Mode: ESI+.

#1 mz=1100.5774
pic 125.1272 intensité 5
pic 136.0764 intensité 10 = C8H10NO+
pic 155.0816 intensité 73 = C7H11N2O2+
pic 183.1492 intensité 100 = C10H19N2O+
pic 217.1343 intensité 54 = C13H17N2O+
pic 230.1144 intensité 70
pic 235.1445 intensité 27 = C13H19N2O2+
pic 240.1694 intensité 14 = C10H20N6O+•
pic 245.1285 intensité 31 = C14H17N2O2+
pic 252.1342 intensité 37 = C12H18N3O3+
pic 263.1393 intensité 23 = C14H19N2O3+
pic 337.2233 intensité 93
pic 365.2180 intensité 42
pic 524.3428 intensité 6
pic 584.5886 intensité 8
pic 594.3235 intensité 34
pic 1031.8312 intensité 8
Result: Tentatively CCC(C)C(NC(=O)C1CCCN1C(=O)CNC(=O)C1CCCN1C(=O)C(Cc1ccccc1)NC(=O)C1CCCN1C(=O)C(Cc1ccc(O)cc1)NC(=O)C(N)C(C)C)C(=O)N1CCCC1C(=O)NC(CC(N)=O)C(=O)O or a related isomer (C55H77N11O13, [M+H]+). Class: Carboxylic acids and derivatives. Eluted at 182 s.
Chance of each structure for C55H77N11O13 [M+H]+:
- CCC(C)C(NC(=O)C1CCCN1C(=O)CNC(=O)C1CCCN1C(=O)C(Cc1ccccc1)NC(=O)C1CCCN1C(=O)C(Cc1ccc(O)cc1)NC(=O)C(N)C(C)C)C(=O)N1CCCC1C(=O)NC(CC(N)=O)C(=O)O 20%
- something else 80%

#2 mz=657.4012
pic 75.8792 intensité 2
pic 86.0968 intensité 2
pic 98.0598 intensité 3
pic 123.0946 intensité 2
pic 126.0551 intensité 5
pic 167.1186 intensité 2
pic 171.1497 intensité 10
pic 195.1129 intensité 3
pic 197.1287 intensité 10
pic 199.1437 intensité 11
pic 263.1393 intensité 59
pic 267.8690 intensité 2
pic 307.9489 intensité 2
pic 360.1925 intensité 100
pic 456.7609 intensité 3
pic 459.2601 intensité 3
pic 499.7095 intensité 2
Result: Fragments with one fitting formula: 171.1497 C9H19N2O+, 126.0551 C6H8NO2+. Ranked ion formulas (unconfirmed): C39H53N4O5+ (81% of fragment height). Eluted at 176 s.

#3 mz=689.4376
pic 86.0966 intensité 6 = C5H12N+
pic 110.0713 intensité 38 = C5H8N3+
pic 120.0811 intensité 6 = C8H10N+
pic 138.0662 intensité 4
pic 166.0614 intensité 1
pic 178.1340 intensité 13 = C10H16N3+
pic 183.1493 intensité 11 = C10H19N2O+
pic 206.1295 intensité 4 = C11H16N3O+
pic 211.1452 intensité 7
pic 217.1339 intensité 5 = C13H17N2O+
pic 223.1555 intensité 41 = C11H19N4O+
pic 229.1549 intensité 100 = C11H21N2O3+
pic 245.1292 intensité 4
pic 251.1503 intensité 45 = C12H19N4O2+
pic 439.2910 intensité 14 = C22H39N4O5+
pic 461.2894 intensité 7 = C27H41O6+
pic 491.2329 intensité 15
pic 689.4356 intensité 19 = C34H57N8O7+ (precursor)
Result: Tentatively CC(C)CC(NC(=O)C1CCCN1C(=O)C(CC(C)C)NC(=O)C1CCCN1C(=O)C(CC(C)C)NC(=O)C(N)Cc1cnc[nH]1)C(=O)O or a related isomer (C34H56N8O7, [M+H]+). Eluted at 177 s.
Chance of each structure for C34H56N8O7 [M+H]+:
- CC(C)CC(NC(=O)C1CCCN1C(=O)C(CC(C)C)NC(=O)C1CCCN1C(=O)C(CC(C)C)NC(=O)C(N)Cc1cnc[nH]1)C(=O)O 31%
- CC(C)CC(N)C(=O)NC(Cc1cnc[nH]1)C(=O)NC(CC(C)C)C(=O)N1CCCC1C(=O)NC(CC(C)C)C(=O)N1CCCC1C(=O)O 4%
- something else 65%

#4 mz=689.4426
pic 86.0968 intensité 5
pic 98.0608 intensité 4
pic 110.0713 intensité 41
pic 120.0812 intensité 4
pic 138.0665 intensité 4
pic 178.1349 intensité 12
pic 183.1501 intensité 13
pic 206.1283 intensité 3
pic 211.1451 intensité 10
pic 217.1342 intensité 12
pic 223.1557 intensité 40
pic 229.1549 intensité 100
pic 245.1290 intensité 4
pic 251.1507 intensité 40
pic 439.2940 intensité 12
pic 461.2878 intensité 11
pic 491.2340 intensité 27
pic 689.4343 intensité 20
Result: Fragments with one fitting formula: 110.0713 C5H8N3+, 86.0968 C5H12N+. Possible markers: 110.0713 (histidine immonium). Eluted at 178 s.

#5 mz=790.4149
pic 120.0808 intensité 34 = C8H10N+
pic 127.0864 intensité 17 = C6H11N2O+
pic 136.0757 intensité 24 = C8H10NO+
pic 155.0816 intensité 32 = C7H11N2O2+
pic 183.1487 intensité 5 = C10H19N2O+
pic 217.1341 intensité 12 = C13H17N2O+
pic 229.1549 intensité 100 = C11H21N2O3+
pic 233.1288 intensité 25 = C13H17N2O2+
pic 240.1708 intensité 2
pic 245.1280 intensité 5 = C14H17N2O2+
pic 261.1234 intensité 13 = C14H17N2O3+
pic 270.1434 intensité 4
pic 286.1762 intensité 29 = C13H24N3O4+
pic 383.2296 intensité 45 = C18H31N4O5+
pic 562.2661 intensité 3
pic 581.2467 intensité 2
pic 660.4631 intensité 2
pic 790.4166 intensité 34 = C41H56N7O9+ (precursor)
Result: Likely CCC(C)C(NC(=O)C1CCCN1C(=O)CNC(=O)C1CCCN1C(=O)C(Cc1ccccc1)NC(=O)C1CCCN1C(=O)C(N)Cc1ccc(O)cc1)C(=O)O or a close isomer (C41H55N7O9, [M+H]+). Eluted at 183 s.
Chance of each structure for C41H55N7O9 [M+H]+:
- CCC(C)C(NC(=O)C1CCCN1C(=O)CNC(=O)C1CCCN1C(=O)C(Cc1ccccc1)NC(=O)C1CCCN1C(=O)C(N)Cc1ccc(O)cc1)C(=O)O 76%
- something else 24%

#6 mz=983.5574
pic 169.1338 intensité 40 = C9H17N2O+
pic 184.1073 intensité 6 = C8H14N3O2+
pic 185.0922 intensité 5 = C8H13N2O3+
pic 197.1287 intensité 52 = C10H17N2O2+
pic 212.1035 intensité 5 = C9H14N3O3+
pic 263.1394 intensité 60 = C14H19N2O3+
pic 296.1977 intensité 32 = C15H26N3O3+
pic 298.1767 intensité 4
pic 360.1922 intensité 100
pic 381.2140 intensité 6
pic 395.2654 intensité 4
pic 409.2060 intensité 6
pic 426.2287 intensité 4
pic 507.2932 intensité 6
pic 525.2999 intensité 8
pic 606.3614 intensité 25
pic 624.3725 intensité 19
pic 744.1492 intensité 4
Result: Ion C48H75N10O12+, likely [M+H]+ of C48H74N10O12; structure open. Class: Polypeptides. Eluted at 186 s.

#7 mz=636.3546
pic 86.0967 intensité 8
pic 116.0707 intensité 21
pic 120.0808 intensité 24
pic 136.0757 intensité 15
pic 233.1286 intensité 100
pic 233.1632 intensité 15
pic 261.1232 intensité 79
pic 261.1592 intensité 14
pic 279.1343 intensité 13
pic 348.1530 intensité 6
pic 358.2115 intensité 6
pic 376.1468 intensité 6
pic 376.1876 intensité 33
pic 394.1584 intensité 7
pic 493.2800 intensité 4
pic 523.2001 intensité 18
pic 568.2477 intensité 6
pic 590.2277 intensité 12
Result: Fragments with one fitting formula: 136.0757 C8H10NO+, 120.0808 C8H10N+, 116.0707 C5H10NO2+, 86.0967 C5H12N+. Possible markers: 136.0757 (tyrosine immonium), 120.0808 (phenylalanine immonium). Eluted at 169 s.

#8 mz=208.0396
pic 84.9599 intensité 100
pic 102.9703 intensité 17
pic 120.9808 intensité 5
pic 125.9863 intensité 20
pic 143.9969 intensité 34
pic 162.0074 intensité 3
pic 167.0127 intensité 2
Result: Reads as calcium adduct ion (CaC7H10N3O2+). Eluted at 198 s.

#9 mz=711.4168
pic 124.0736 intensité 2 = C5H11NNaO+
pic 132.0527 intensité 2 = C5H7N3Na+
pic 354.1248 intensité 2
pic 375.6570 intensité 2
pic 394.3383 intensité 2 = C18H44N5O4+
pic 455.2750 intensité 11
pic 459.0626 intensité 2
pic 461.2727 intensité 2
pic 501.2796 intensité 11
pic 570.7899 intensité 2
pic 580.3098 intensité 2 = C29H43N5NaO6+
pic 598.3307 intensité 28 = C28H45N7NaO6+
pic 632.1073 intensité 2
pic 649.6624 intensité 2
pic 711.4167 intensité 100 = C34H56N8NaO7+ (precursor)
Result: Ion C34H56N8NaO7+, likely [M+Na]+ of C34H56N8O7; structure open. A better scan would help confirm this. Eluted at 175 s.
Chance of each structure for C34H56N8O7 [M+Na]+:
- CC(C)CC(NC(=O)C1CCCN1C(=O)C(CC(C)C)NC(=O)C1CCCN1C(=O)C(CC(C)C)NC(=O)C(N)Cc1cnc[nH]1)C(=O)O 22%
- something else 78%

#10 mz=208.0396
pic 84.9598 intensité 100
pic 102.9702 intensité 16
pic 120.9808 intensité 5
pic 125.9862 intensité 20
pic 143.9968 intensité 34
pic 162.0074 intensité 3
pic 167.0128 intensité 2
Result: Reads as calcium adduct ion (CaC7H10N3O2+). Eluted at 218 s.

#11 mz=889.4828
pic 120.0806 intensité 5 = C8H10N+
pic 127.0865 intensité 11 = C6H11N2O+
pic 136.0759 intensité 12 = C8H10NO+
pic 155.0814 intensité 32 = C7H11N2O2+
pic 183.1494 intensité 6 = C10H19N2O+
pic 217.1338 intensité 36 = C13H17N2O+
pic 229.1548 intensité 100 = C11H21N2O3+
pic 235.1448 intensité 15 = C13H19N2O2+
pic 245.1287 intensité 19 = C14H17N2O2+
pic 252.1337 intensité 5 = C12H18N3O3+
pic 263.1389 intensité 16 = C14H19N2O3+
pic 270.1453 intensité 4
pic 286.1760 intensité 32 = C13H24N3O4+
pic 337.2243 intensité 5 = C17H29N4O3+
pic 360.1915 intensité 5 = C19H26N3O4+
pic 383.2293 intensité 86
pic 530.2975 intensité 4
pic 627.3510 intensité 20
Result: Tentatively CCC(C)C(NC(=O)C1CCCN1C(=O)CNC(=O)C1CCCN1C(=O)C(Cc1ccccc1)NC(=O)C1CCCN1C(=O)C(Cc1ccc(O)cc1)NC(=O)C(N)C(C)C)C(=O)O or a related isomer (C46H64N8O10, [M+H]+). Class: Carboxylic acids and derivatives. Eluted at 194 s.
Chance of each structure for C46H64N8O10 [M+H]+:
- CCC(C)C(NC(=O)C1CCCN1C(=O)CNC(=O)C1CCCN1C(=O)C(Cc1ccccc1)NC(=O)C1CCCN1C(=O)C(Cc1ccc(O)cc1)NC(=O)C(N)C(C)C)C(=O)O 37%
- CCC(C)C(NC(=O)C1CCCN1C(=O)CNC(=O)C1CCCN1C(=O)C(Cc1ccccc1)NC(=O)C1CCCN1C(=O)C(NC(=O)C(N)Cc1ccc(O)cc1)C(C)C)C(=O)O (in silico) 3%
- something else 60%

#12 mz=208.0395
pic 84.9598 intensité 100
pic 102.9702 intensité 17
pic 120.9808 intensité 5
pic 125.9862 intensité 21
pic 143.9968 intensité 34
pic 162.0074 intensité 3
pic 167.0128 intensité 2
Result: Reads as calcium adduct ion (CaC7H10N3O2+). Eluted at 223 s.

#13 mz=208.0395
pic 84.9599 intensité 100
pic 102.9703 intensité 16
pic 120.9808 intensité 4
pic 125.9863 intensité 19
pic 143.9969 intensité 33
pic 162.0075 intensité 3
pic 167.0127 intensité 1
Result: Reads as calcium adduct ion (CaC7H10N3O2+). Eluted at 204 s.

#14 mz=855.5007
pic 169.1341 intensité 17 = C9H17N2O+
pic 171.1127 intensité 6 = C8H15N2O2+
pic 171.1498 intensité 4
pic 195.1130 intensité 4 = C10H15N2O2+
pic 197.1287 intensité 24 = C10H17N2O2+
pic 199.1079 intensité 15 = C9H15N2O3+
pic 263.1389 intensité 54 = C14H19N2O3+
pic 280.1648 intensité 9 = C14H22N3O3+
pic 296.1976 intensité 13 = C15H26N3O3+
pic 298.1766 intensité 31
pic 360.1920 intensité 100
pic 369.2477 intensité 5 = C17H37O8+
pic 379.2359 intensité 4
pic 395.2649 intensité 4
pic 397.2449 intensité 25
pic 468.3168 intensité 5
pic 478.3032 intensité 9 = C24H40N5O5+
pic 496.3147 intensité 14
Result: Tentatively CC(C)C(NC(=O)C(NC(=O)C1CCCN1C(=O)C(N)C(C)O)C(C)C)C(=O)NC(C(=O)N1CCCC1C(=O)N1CCCC1C(=O)NC(Cc1ccccc1)C(=O)O)C(C)C or a related isomer (C43H66N8O10, [M+H]+). Eluted at 186 s.
Chance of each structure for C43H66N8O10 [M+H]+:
- CC(C)C(NC(=O)C(NC(=O)C1CCCN1C(=O)C(N)C(C)O)C(C)C)C(=O)NC(C(=O)N1CCCC1C(=O)N1CCCC1C(=O)NC(Cc1ccccc1)C(=O)O)C(C)C 64%
- something else 36%

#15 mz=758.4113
pic 86.0972 intensité 5 = C5H12N+
pic 114.0459 intensité 5
pic 120.0807 intensité 7 = C8H10N+
pic 123.8336 intensité 4
pic 199.1073 intensité 26 = C9H15N2O3+
pic 217.1334 intensité 39 = C13H17N2O+
pic 227.1031 intensité 78
pic 229.1184 intensité 29 = C10H17N2O4+
pic 245.1294 intensité 7 = C14H17N2O2+
pic 344.1816 intensité 100 = C15H26N3O6+
pic 345.9892 intensité 5
pic 415.2351 intensité 5 = C22H31N4O4+
pic 491.2537 intensité 6 = C29H35N2O5+
pic 553.4830 intensité 5
pic 588.3008 intensité 30
pic 596.4342 intensité 5
Result: Ion C37H56N7O10+, likely [M+H]+ of C37H55N7O10; structure open. Eluted at 173 s.
Chance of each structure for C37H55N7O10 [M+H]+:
- CC(NC(=O)C(N)C(C)C)C(=O)N1CCCC1C(=O)NC(Cc1ccccc1)C(=O)N1CCCC1C(=O)NC(CCC(=O)O)C(=O)NC(C(=O)O)C(C)C (in silico) 15%
- something else 85%

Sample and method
Organisms in the study include: Pseudomonas, Bacillus
Mass spectrometer: Q Exactive
Study design: Time course of interaction between Pseudomonas and Bacillus in LB medium, sampled at 24, 48, 72 and 96 hours. Cultures include Bacillus strain 3610, Pseudomonas strain 1606, a T6SS-related strain and a triple mutant, plus LB medium controls.
Time: 24 hours
Medium: LB
Strain: 1606
Data set: Pseud Bac timecourse
